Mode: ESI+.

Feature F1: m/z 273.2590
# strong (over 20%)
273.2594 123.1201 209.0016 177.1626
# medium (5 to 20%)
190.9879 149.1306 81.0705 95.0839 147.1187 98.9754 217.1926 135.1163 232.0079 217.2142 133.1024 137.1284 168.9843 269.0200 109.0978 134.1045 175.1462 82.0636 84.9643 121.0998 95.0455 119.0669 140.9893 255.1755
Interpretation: Best ion formula, uncertain: C20H33+. RT = 6.1 min

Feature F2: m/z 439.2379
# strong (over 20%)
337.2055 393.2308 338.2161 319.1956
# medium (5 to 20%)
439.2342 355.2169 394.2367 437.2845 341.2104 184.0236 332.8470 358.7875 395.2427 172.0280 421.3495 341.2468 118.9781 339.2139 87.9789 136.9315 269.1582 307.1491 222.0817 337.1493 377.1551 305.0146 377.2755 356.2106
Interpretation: Neutral losses: CH2O2 to 393.2308. Formula candidates: C21H35N4O4S+, score 0.09. RT = 6.8 min

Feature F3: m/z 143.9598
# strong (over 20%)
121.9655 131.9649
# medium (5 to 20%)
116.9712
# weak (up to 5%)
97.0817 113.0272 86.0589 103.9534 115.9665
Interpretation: Reads as inorganic or metal-containing ion. (p = 0.80). RT = 8.8 min

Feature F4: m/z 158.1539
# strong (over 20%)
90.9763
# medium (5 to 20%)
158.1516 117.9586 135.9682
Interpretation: Best ion formula, uncertain: C9H20NO+. Much of the strong signal is not assigned to this ion. RT = 9.5 min

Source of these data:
Organism: Homo sapiens
Mass spectrometer: impact
Time: day 0
Method: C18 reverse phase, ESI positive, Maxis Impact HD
Clinical group: healthy
Extract: ethanol-water (9:1)
Material: feces
Title: Malawi Legume Study
Tags: Stool, metabolomics
